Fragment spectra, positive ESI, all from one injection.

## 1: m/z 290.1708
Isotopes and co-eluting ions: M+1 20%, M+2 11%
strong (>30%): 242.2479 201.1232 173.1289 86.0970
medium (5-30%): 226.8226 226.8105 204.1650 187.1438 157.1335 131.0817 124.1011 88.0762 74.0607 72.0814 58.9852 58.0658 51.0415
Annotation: Ion formula probably C12H24N3O5+. Confidence 0.71. RT = 4.3 min Energy setting: 35.
Structure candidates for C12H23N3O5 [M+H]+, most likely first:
Leu-Ser-Ala, CC(C)CC(N)C(=O)NC(CO)C(=O)NC(C)C(=O)O (0.10)
Ser-Ile-Ala, CCC(C)C(NC(=O)C(N)CO)C(=O)NC(C)C(=O)O (0.09)
Ser-Leu-Ala, CC(C)CC(NC(=O)C(N)CO)C(=O)NC(C)C(=O)O (0.04)
something else (0.77)
Peaks:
201.1232 C9H17N2O3+ (loss of C3H7NO2)
187.1438 C9H19N2O2+
173.1289 C8H17N2O2+
157.1335 C8H17N2O+
131.0817 C5H11N2O2+
88.0762 C4H10NO+
86.0970 C5H12N+
74.0607 C3H8NO+
72.0814 C4H10N+
58.0658 C3H8N+

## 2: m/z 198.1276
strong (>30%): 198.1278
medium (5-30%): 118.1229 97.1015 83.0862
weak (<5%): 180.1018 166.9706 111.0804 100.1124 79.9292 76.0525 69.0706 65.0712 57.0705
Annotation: Composition C14H16N+; not identified further. A better scan would help confirm this. The spectrum may be mixed. RT = 4.9 min Energy setting: 35.

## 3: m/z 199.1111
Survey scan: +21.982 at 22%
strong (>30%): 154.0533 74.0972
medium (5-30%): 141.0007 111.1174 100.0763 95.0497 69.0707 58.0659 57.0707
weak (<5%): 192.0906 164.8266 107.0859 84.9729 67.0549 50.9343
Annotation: Losses from the precursor: C2H7N to 154.0533. By mass alone: 111.1174 C8H15+, 95.0497 C6H7O+, 74.0972 C4H12N+. RT = 5.0 min Energy setting: 35.

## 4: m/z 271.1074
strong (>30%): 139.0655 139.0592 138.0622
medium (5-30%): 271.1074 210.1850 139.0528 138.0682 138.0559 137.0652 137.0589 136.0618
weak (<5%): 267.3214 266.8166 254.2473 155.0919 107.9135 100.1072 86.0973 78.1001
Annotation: Losses from the precursor: C5H8O4 to 139.0655. By mass alone: 136.0618 C5H6N5+. The spectrum may be mixed. RT = 5.3 min Energy setting: 35.

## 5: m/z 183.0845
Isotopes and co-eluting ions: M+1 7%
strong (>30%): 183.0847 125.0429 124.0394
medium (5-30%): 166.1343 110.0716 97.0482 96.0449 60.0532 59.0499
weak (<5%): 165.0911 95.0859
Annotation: Composition C9H12NO3+; not identified further. What was isolated is the M+1 isotope of that ion. RT = 5.4 min Energy setting: 35.

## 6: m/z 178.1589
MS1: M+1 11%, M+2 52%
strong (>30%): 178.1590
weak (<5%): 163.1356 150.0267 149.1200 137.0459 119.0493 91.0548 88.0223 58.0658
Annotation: Ion formula probably C12H20N+. RT = 5.9 min Energy setting: 35.

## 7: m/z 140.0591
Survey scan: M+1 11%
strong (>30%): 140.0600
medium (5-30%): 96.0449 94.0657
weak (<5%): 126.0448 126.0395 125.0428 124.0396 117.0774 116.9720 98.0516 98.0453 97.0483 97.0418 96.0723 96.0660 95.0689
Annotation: By mass alone: 124.0396 C6H6NO2+, 96.0449 C5H6NO+, 94.0657 C6H8N+. RT = 6.0 min Energy setting: 35.

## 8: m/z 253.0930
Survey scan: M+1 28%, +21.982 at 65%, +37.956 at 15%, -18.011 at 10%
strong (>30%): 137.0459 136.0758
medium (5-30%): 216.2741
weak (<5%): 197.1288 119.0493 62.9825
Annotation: [M+H]+ of C10H12N4O4; a weak lead is Deoxyinosine, O=c1[nH]cnc2c1ncn2C1CC(O)C(CO)O1 or something close to it. Confidence 0.59. RT = 6.5 min Energy setting: 35.
Structure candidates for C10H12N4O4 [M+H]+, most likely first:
Deoxyinosine, O=c1[nH]cnc2c1ncn2C1CC(O)C(CO)O1 (0.36)
something else (0.64)
Peaks:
137.0459 C5H5N4O+
136.0758 C8H10NO+
119.0493 C8H7O+

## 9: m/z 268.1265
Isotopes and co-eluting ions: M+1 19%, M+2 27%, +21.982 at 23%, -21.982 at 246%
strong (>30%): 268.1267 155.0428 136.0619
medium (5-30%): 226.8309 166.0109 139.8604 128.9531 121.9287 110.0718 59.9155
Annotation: Ion C10H19N3NaO4+, likely [M+Na]+ of C10H19N3O4; structure open. Confidence 0.85. RT = 6.9 min Energy setting: 35.
Structure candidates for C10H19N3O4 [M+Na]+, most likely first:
Ile-Asn, CCC(C)C(N)C(=O)NC(CC(N)=O)C(=O)O (0.09)
leucylasparagine, CC(C)CC(N)C(=O)NC(CC(N)=O)C(=O)O (0.05)
something else (0.86)
Peaks:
268.1267 precursor
166.0109 C5H5NNaO4+
155.0428 C4H8N2NaO3+
110.0718 C5H8N3+

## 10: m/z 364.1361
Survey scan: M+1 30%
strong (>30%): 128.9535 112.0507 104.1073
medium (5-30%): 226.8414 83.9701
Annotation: By mass alone: 112.0507 C4H6N3O+, 104.1073 C5H14NO+. RT = 7.3 min Energy setting: 35.

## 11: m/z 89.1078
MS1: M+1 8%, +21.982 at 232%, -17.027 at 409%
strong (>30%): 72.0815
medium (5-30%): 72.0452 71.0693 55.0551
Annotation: Losses from the precursor: NH3 to 72.0815. By mass alone: 72.0815 C4H10N+. RT = 7.5 min Energy setting: 35.

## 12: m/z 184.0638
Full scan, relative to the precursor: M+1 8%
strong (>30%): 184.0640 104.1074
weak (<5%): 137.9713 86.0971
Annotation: [M+H]+ of C5H13NO4S, probably choline sulfate, C[N+](C)(C)CCOS(=O)(=O)[O-]. Confidence 0.81. RT = 7.5 min Energy setting: 35.
Structure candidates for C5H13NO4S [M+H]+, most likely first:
choline sulfate, C[N+](C)(C)CCOS(=O)(=O)[O-] (0.81)
something else (0.19)
Peaks:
184.0640 precursor
104.1074 C5H14NO+ choline
86.0971 C5H12N+ (loss of H2O4S)

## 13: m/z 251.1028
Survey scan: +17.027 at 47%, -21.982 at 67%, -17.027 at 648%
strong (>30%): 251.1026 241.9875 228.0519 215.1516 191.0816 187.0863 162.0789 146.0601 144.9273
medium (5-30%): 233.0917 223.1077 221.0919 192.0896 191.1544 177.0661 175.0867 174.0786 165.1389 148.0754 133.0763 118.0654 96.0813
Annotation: Ion formula probably C12H15N2O4+. Confidence 0.56. RT = 7.5 min Energy setting: 35.
Peaks:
251.1026 precursor
223.1077 C11H15N2O3+ (loss of CO)
221.0919 C11H13N2O3+ (loss of CH2O)
192.0896 C10H12N2O2+•
191.0816 C10H11N2O2+ (loss of C2H4O2)
187.0863 C11H11N2O+ (loss of CH2O2 + H2O)
177.0661 C9H9N2O2+ (loss of C3H6O2)
175.0867 C10H11N2O+ (loss of C2H4O3)
174.0786 C10H10N2O+•
162.0789 C9H10N2O+•
148.0754 C9H10NO+
146.0601 C9H8NO+
133.0763 C8H9N2+
118.0654 C8H8N+
96.0813 C6H10N+

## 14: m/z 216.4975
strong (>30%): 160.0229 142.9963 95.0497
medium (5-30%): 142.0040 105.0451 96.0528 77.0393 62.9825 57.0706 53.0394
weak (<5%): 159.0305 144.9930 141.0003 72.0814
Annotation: Unassigned. RT = 7.8 min Energy setting: 35.

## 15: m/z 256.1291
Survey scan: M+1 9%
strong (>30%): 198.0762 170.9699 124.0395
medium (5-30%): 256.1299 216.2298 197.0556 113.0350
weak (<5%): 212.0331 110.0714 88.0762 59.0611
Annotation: Losses from the precursor: C3H9N to 197.0556. By mass alone: 124.0395 C6H6NO2+, 113.0350 C4H5N2O2+. RT = 8.2 min Energy setting: 35.

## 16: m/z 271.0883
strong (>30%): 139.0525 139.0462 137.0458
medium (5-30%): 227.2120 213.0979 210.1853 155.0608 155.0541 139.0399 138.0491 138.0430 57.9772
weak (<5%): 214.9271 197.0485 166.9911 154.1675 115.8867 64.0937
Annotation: Losses from the precursor: C5H8O4 to 139.0462. The spectrum may be mixed. RT = 8.2 min Energy setting: 35.

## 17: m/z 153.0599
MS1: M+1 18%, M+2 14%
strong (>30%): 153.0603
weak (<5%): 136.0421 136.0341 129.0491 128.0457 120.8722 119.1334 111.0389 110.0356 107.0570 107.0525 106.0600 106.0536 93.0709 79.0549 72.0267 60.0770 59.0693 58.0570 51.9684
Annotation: Composition C5H6N5O+; not identified further. What was isolated is the M+1 isotope of that ion. RT = 8.2 min Energy setting: 35.

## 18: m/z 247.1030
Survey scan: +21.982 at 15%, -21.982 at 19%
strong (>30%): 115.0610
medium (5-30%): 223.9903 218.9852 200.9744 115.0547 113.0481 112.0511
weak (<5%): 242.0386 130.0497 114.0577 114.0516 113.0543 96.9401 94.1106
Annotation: Losses from the precursor: C5H8O4 to 115.0610. By mass alone: 112.0511 C4H6N3O+. RT = 8.6 min Energy setting: 35.

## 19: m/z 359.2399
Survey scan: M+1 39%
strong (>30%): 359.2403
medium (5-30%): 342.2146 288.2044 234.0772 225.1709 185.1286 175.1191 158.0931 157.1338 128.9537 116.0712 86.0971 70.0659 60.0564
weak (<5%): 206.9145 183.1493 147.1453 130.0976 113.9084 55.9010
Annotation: Losses from the precursor: NH3 to 342.2146. By mass alone: 158.0931 C6H12N3O2+, 157.1338 C8H17N2O+, 130.0976 C5H12N3O+, 116.0712 C5H10NO2+, 86.0971 C5H12N+, 70.0659 C4H8N+. RT = 8.7 min Energy setting: 35.

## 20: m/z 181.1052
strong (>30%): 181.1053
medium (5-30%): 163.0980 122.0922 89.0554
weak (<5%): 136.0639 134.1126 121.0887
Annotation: Composition C10H14NO2+; not identified further. What was isolated is the M+1 isotope of that ion. The spectrum may be mixed. RT = 9.0 min Energy setting: 35.

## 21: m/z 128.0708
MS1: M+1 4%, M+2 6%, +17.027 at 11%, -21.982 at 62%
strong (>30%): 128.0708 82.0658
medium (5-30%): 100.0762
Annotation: Ion formula probably C6H10NO2+. Class: Carboxylic acids and derivatives. Confidence 0.85. RT = 9.0 min Energy setting: 35.
Peaks:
128.0708 precursor
100.0762 C5H10NO+ (loss of CO)
82.0658 C5H8N+ (loss of CH2O2)

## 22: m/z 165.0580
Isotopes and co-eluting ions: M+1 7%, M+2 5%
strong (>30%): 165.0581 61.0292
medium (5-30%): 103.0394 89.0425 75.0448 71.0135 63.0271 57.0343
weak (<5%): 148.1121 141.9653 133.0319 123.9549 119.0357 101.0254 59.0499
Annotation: Ion C6H13O3S+, likely [M]+ of C6H13O3S; structure open. Confidence 0.81. RT = 9.0 min Energy setting: 35.
Structure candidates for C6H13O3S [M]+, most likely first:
3-di-methylsulfonio-2-methoxypropanoate, COC(C[S+](C)C)C(=O)O (0.19)
COC(=O)C(O)C[S+](C)C (in silico) (0.09)
something else (0.72)
Peaks:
165.0581 precursor
133.0319 C5H9O2S+ (loss of CH4O)
103.0394 C4H7O3+ (loss of C2H6S)
89.0425 C4H9S+ (loss of C2H4O3)
75.0448 C3H7O2+ (loss of C3H6OS)
71.0135 C3H3O2+ (loss of C3H10OS)
63.0271 C2H7S+
61.0292 C2H5O2+
57.0343 C3H5O+

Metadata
Mass spectrometer: Q Exactive
Material: marine particulate matter on filter
Dose: 90 nM
Method: HILIC positive mode DDA
Time: 24 hours
Latitude and longitude as deposited: 48.15 N, 123.01 W
Treatment: 13C7,15N-labelled homarine
Setting: Puget Sound seawater, 8 m depth, summer
Project: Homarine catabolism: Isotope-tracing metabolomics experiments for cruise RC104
